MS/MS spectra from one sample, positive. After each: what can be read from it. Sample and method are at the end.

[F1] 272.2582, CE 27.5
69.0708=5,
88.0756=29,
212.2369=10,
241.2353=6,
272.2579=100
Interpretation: Likely delmopinol, CCCC(CCC)CCCC1COCCN1CCO (C16H33NO2, [M+H]+).
Assigned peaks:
- 69.0708 C5H9+
- 88.0756 C4H10NO+
- 212.2369 C14H30N+
- 272.2579 C16H34NO2+ precursor
Possible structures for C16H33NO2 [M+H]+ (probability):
- delmopinol, CCCC(CCC)CCCC1COCCN1CCO, p=77%
- other, p=23%

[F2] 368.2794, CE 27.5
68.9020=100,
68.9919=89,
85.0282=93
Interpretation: Tentative composition C21H38NO4+. Much of the strong signal is not assigned to this ion.

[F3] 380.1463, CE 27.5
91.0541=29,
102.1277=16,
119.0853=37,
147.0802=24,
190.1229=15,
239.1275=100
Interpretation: Losses from the precursor: C2H8NO4P to 239.1275. Low-mass fragments fit 119.0853 C9H11+, 102.1277 C6H16N+, 91.0541 C7H7+. Often a marker: 91.0541 (benzyl or tropylium); isomers are possible. Ranked ion formulas (unconfirmed): C20H23NNaO5+ 0.30.

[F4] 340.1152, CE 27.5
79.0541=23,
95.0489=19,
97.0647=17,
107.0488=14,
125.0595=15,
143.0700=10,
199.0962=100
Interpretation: Losses from the precursor: C2H8NO4P to 199.0962. Ranked ion formulas (unconfirmed): C12H23NO8P+ 0.67; C17H19NNaO5+ 0.29. If C12H23NO8P+: main product ions: 199.0962 C10H15O4+, 143.0700 C7H11O3+, 125.0595 C7H9O2+, 107.0488 C7H7O+, 97.0647 C6H9O+, 95.0489 C6H7O+, 79.0541 C6H7+.

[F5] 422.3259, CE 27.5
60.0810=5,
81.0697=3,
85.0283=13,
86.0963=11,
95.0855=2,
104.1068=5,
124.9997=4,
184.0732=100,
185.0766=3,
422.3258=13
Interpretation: Low-mass fragments fit 104.1068 C5H14NO+, 86.0963 C5H12N+, 85.0283 C4H5O2+, 60.0810 C3H10N+.

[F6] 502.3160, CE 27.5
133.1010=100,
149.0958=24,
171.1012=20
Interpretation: Best structure, with high confidence: CCCc1ccc(C2OC(C(O)CO)C3OC(c4ccc(CCC)cc4)OC(CCC)C3O2)cc1 (C29H40O6, [M+NH4]+).
Assigned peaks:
- 133.1010 C10H13+
- 149.0958 C10H13O+
- 171.1012 C9H15O3+
Possible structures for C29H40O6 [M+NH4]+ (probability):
- CCCc1ccc(C2OC(C(O)CO)C3OC(c4ccc(CCC)cc4)OC(CCC)C3O2)cc1, p=93%
- other, p=7%

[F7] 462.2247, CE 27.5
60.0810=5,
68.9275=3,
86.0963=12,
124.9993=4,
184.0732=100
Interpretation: Ranked ion formulas (unconfirmed): C21H37NO8P+ 0.70. If right, neutral C21H36NO8P, [M+H]+. If C21H37NO8P+: main product ions: 86.0963 C5H12N+, 60.0810 C3H10N+.

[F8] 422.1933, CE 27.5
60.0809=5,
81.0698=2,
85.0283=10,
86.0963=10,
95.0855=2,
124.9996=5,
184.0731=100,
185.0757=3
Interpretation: Low-mass fragments fit 86.0963 C5H12N+, 85.0283 C4H5O2+, 60.0809 C3H10N+. Ranked ion formulas (unconfirmed): C18H33NO8P+ 0.43; C23H29NNaO5+ 0.16.
